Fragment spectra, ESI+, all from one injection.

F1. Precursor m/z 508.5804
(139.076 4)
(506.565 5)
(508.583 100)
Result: Ion formula C35H74N+; adduct and structure open. A better scan would help confirm this. tR 9.9 min.

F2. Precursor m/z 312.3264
(88.077 10) (C4H10NO+)
(310.312 2)
(312.327 100) (precursor)
Result: Ion C20H42NO+, likely [M+H]+ of C20H41NO; structure open. A better scan would help confirm this. tR 9.4 min.

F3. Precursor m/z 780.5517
(146.982 42) (C2H5NaO4P+)
(184.073 100)
(575.502 10)
(576.507 4)
(577.519 9)
(597.486 19)
(598.488 8)
(599.500 15) (C37H68NaO4+)
(600.506 6)
(721.478 19) (C39H71NaO8P+ loss of C3H9N)
(722.483 8)
(723.493 18) (C39H73NaO8P+ loss of C3H7N)
(724.497 7)
(780.551 30) (precursor)
Result: Tentative composition C42H80NNaO8P+. Likely class: Glycerophospholipids. tR 8.6 min.

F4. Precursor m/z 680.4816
(439.205 19) (C26H32O4P+)
(440.210 4)
(495.267 91) (C30H40O4P+)
(496.268 30)
(497.274 5)
(551.328 100) (C34H48O4P+)
(552.333 54)
(553.335 10)
(607.392 96) (C38H56O4P+ loss of C4H11N)
(608.394 52)
(609.403 9)
(663.455 60) (C42H64O4P+ loss of NH3)
(664.456 36)
(665.464 9)
Result: [M+NH4]+ of C42H63O4P, probably Tris(2,4-di-tert-butylphenyl)phosphate, CC(C)(C)c1ccc(OP(=O)(Oc2ccc(C(C)(C)C)cc2C(C)(C)C)Oc2ccc(C(C)(C)C)cc2C(C)(C)C)c(C(C)(C)C)c1. tR 11.8 min.
Candidates for C42H63O4P [M+NH4]+, with the chance of each: Tris(2,4-di-tert-butylphenyl)phosphate, CC(C)(C)c1ccc(OP(=O)(Oc2ccc(C(C)(C)C)cc2C(C)(C)C)Oc2ccc(C(C)(C)C)cc2C(C)(C)C)c(C(C)(C)C)c1: 0.80; other: 0.20

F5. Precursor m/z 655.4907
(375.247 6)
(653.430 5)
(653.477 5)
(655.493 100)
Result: Ion formula C39H68NaO6+; adduct and structure open. A better scan would help confirm this. tR 10.8 min.

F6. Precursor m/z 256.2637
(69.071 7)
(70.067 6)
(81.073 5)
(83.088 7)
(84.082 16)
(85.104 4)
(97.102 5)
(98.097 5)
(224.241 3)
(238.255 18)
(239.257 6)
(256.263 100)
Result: Ion formula C16H34NO+; adduct and structure open. A better scan would help confirm this. tR 9.2 min.

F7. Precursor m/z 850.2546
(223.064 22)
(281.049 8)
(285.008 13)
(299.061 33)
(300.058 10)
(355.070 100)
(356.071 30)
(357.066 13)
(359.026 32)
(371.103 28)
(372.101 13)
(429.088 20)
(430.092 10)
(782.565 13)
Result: Likely siloxane background ion. tR 10.9 min.

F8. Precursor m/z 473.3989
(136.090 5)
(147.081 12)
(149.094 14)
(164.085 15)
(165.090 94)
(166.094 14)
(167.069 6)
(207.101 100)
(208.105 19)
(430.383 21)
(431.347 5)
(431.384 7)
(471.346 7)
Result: Ion formula C31H53O3+; adduct and structure open. A better scan would help confirm this. tR 11.4 min.

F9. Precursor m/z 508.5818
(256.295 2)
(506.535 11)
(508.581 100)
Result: Ion formula C35H74N+; adduct and structure open. A better scan would help confirm this. tR 12.3 min.

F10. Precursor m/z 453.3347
(119.989 5)
(187.036 100) (C9H8NaO3+)
(188.043 5)
(205.044 5)
(453.336 8) (precursor)
Result: Tentative composition C28H46NaO3+. tR 11.1 min.
Candidates for C28H46O3 [M+Na]+, with the chance of each: Cc1c(O)cc2c(c1C=O)OC(C)(CCCC(C)CCCC(C)CCCC(C)C)CC2: 0.11; Cc1cc(O)c(C=O)c2c1OC(C)(CCCC(C)CCCC(C)CCCC(C)C)CC2: 0.10; CC(=O)c1c(O)ccc2c1OC(C)(CCCC(C)CCCC(C)CCCC(C)C)CC2: 0.06; CC(=O)c1cc2c(cc1O)OC(C)(CCCC(C)CCCC(C)CCCC(C)C)CC2: 0.04; other: 0.69

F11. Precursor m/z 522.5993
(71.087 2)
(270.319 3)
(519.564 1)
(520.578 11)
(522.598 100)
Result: Ion formula C36H76N+; adduct and structure open. A better scan would help confirm this. tR 10.6 min.

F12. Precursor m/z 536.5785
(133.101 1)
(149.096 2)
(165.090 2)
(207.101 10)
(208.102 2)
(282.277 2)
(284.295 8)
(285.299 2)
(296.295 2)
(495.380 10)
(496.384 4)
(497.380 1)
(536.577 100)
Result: Tentative composition C36H74NO+. A better scan would help confirm this. tR 11.4 min.

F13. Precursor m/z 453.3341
(187.036 100) (C9H8NaO3+)
(188.040 12)
(189.041 1)
(205.047 6)
(453.333 14) (precursor)
Result: Tentative composition C28H46NaO3+. tR 10.6 min.
Candidates for C28H46O3 [M+Na]+, with the chance of each: Cc1c(O)cc2c(c1C=O)OC(C)(CCCC(C)CCCC(C)CCCC(C)C)CC2: 0.11; Cc1cc(O)c(C=O)c2c1OC(C)(CCCC(C)CCCC(C)CCCC(C)C)CC2: 0.10; CC(=O)c1c(O)ccc2c1OC(C)(CCCC(C)CCCC(C)CCCC(C)C)CC2: 0.06; CC(=O)c1cc2c(cc1O)OC(C)(CCCC(C)CCCC(C)CCCC(C)C)CC2: 0.04; other: 0.69

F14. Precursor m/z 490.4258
(135.083 8)
(149.096 6) (C10H13O+)
(165.090 46) (C10H13O2+)
(166.093 4)
(189.126 6)
(207.102 100) (C12H15O3+)
(208.104 17)
(242.284 7) (C16H36N+)
(270.312 5)
(431.396 4)
(473.391 6)
Result: Tentative composition C31H56NO3+. Another ion of the same compound would help confirm this. tR 11.4 min.

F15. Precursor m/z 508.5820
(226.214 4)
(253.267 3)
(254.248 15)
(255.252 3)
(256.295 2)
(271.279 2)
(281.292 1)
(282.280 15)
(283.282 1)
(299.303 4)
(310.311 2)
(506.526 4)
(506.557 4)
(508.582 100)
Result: Tentative composition C35H74N+. A better scan would help confirm this. tR 11.2 min.

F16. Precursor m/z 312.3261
(88.076 11) (C4H10NO+)
(242.282 2)
(310.315 5)
(312.326 100) (precursor)
Result: Ion C20H42NO+, likely [M+H]+ of C20H41NO; structure open. A better scan would help confirm this. tR 9.4 min.
Candidates for C20H41NO [M+H]+, with the chance of each: 4-hexadecylmorpholine, CCCCCCCCCCCCCCCCN1CCOCC1: 0.30; Icosanamide, CCCCCCCCCCCCCCCCCCCC(N)=O: 0.03; other: 0.67

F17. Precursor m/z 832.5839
(146.982 27) (C2H5NaO4P+)
(184.074 100)
(185.075 4)
(283.998 5)
(341.303 3)
(627.536 9) (C41H71O4+)
(628.539 4)
(649.518 48)
(650.518 21)
(651.523 6)
(773.509 37) (C43H75NaO8P+ loss of C3H9N)
(774.516 21) (C43H76NaO8P+•)
(775.516 5)
(832.584 52) (precursor)
Result: Tentative composition C46H84NNaO8P+. Likely class: Glycerophospholipids. tR 10.3 min.

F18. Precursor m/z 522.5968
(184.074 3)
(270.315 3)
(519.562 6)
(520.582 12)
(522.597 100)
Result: Tentative composition C36H76N+. A better scan would help confirm this. tR 10.0 min.

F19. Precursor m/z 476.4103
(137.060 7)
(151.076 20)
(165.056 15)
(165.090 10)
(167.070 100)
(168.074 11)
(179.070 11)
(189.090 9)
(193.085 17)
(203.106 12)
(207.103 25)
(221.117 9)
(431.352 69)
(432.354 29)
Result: Mass differences fit C2H7N to 431.352. Tentative formulas, best first: C30H54NO3+, score 0.70. The first would be C30H53NO3 as [M+H]+. If C30H54NO3+: fragment formulas: 431.352 C28H47O3+, 221.117 C13H17O3+, 207.103 C12H15O3+, 203.106 C13H15O2+, 193.085 C11H13O3+, 179.070 C10H11O3+, 167.070 C9H11O3+, 165.056 C9H9O3+, 151.076 C9H11O2+, 137.060 C8H9O2+. tR 10.6 min.

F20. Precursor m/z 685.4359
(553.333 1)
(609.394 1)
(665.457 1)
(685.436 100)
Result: Tentative composition C42H63NaO4P+. Another ion of the same compound would help confirm this. tR 11.8 min.

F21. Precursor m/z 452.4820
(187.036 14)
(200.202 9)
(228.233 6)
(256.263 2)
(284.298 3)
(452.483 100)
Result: Tentative composition C30H62NO+. tR 12.1 min.

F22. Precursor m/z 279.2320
(67.055 35)
(79.056 13)
(81.071 96)
(93.071 17) (C7H9+)
(95.086 100) (C7H11+)
(105.070 11) (C8H9+)
(107.086 16) (C8H11+)
(109.102 65) (C8H13+)
(121.101 12) (C9H13+)
(123.118 42) (C9H15+)
(131.088 13)
(135.117 15) (C10H15+)
(137.133 11) (C10H17+)
(279.230 10) (precursor)
Result: Ion formula C18H31O2+; adduct and structure open. A better scan would help confirm this. tR 8.2 min.

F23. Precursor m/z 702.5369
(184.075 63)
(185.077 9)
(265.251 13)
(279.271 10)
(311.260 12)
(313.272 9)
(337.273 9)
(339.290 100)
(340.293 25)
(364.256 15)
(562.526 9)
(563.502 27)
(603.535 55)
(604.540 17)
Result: Tentative composition C39H75NO7P+. What was isolated is the M+2 isotope of that ion. tR 10.2 min.

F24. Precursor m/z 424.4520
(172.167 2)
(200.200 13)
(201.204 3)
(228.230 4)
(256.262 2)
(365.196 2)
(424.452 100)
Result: Tentative composition C28H58NO+. A better scan would help confirm this. tR 11.4 min.

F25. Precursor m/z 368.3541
(309.278 100) (C20H37O2+ loss of C3H9N)
(310.283 26)
(324.324 5)
(368.350 13) (precursor)
Result: Ion C23H46NO2+, likely [M]+ of C23H46NO2; structure open. tR 7.9 min.

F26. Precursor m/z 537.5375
(254.245 1)
(281.296 14) (C18H37N2+)
(282.279 100) (C18H36NO+)
(283.281 21)
(284.280 1)
(299.305 23) (C18H39N2O+)
(300.309 6)
(534.560 2)
(535.332 1)
(537.536 3) (precursor)
Result: [M+H]+ of C34H68N2O2; a weak lead is N-[2-(hexadecanoylamino)ethyl]hexadecanamide, CCCCCCCCCCCCCCCC(=O)NCCNC(=O)CCCCCCCCCCCCCCC or something close to it. Likely class: Fatty Acyls. tR 11.9 min.
Candidates for C34H68N2O2 [M+H]+, with the chance of each: N-[2-(hexadecanoylamino)ethyl]hexadecanamide, CCCCCCCCCCCCCCCC(=O)NCCNC(=O)CCCCCCCCCCCCCCC: 0.68; other: 0.32

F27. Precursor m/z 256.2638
(88.076 11) (C4H10NO+)
(97.102 2) (C7H13+)
(102.092 10) (C5H12NO+)
(116.105 2)
(130.126 4)
(144.140 3)
(158.156 2)
(256.264 100) (precursor)
Result: Ion C16H34NO+, likely [M+H]+ of C16H33NO; structure open. A better scan would help confirm this. tR 8.3 min.
Candidates for C16H33NO [M+H]+, with the chance of each: N-hexyldecanamide, CCCCCCCCCC(=O)NCCCCCC: 0.32; Palmitamide, CCCCCCCCCCCCCCCC(N)=O: 0.09; N-tetradecylacetamide, CCCCCCCCCCCCCCNC(C)=O: 0.04; N-dodecylbutanamide, CCCCCCCCCCCCNC(=O)CCC: 0.03; other: 0.52

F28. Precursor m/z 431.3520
(137.060 17) (C8H9O2+)
(151.075 48) (C9H11O2+)
(165.055 32) (C9H9O3+)
(165.091 19) (C10H13O2+)
(167.070 100) (C9H11O3+)
(168.073 11)
(179.069 12)
(179.107 9) (C11H15O2+)
(189.092 13)
(193.086 20) (C11H13O3+)
(203.107 9) (C13H15O2+)
(207.101 19) (C12H15O3+)
(221.118 10) (C13H17O3+)
(431.354 24) (precursor)
Result: Ion C28H47O3+, likely [M+H]+ of C28H46O3; structure open. tR 10.6 min.
Candidates for C28H46O3 [M+H]+, with the chance of each: CC1=C(C)C2=C(CCC(C)(CCCC(C)CCCC(C)CCCC(C)C)O2)C(=O)C1=O: 0.11; CC(=CCC1=C(O)C(C)=C(C)C(=O)C1=O)CCCC(C)CCCC(C)CCCC(C)C: 0.06; Cc1c(O)cc2c(c1C)OC(C)(CCCC(C)CCCC(C)CCCC(C)C)CC2=O: 0.05; Cc1c(O)cc2c(c1C=O)OC(C)(CCCC(C)CCCC(C)CCCC(C)C)CC2: 0.03; other: 0.75

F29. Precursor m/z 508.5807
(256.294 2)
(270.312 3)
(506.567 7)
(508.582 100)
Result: Tentative composition C35H74N+. tR 10.1 min.

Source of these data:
Source given for the study: food metagenome
Acquired on: maXis
This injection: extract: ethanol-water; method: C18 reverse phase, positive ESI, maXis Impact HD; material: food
Project: GFOP - Food - Plate1-26;28
Keywords: Food, Global FoodOmics, GFOP, Beverage
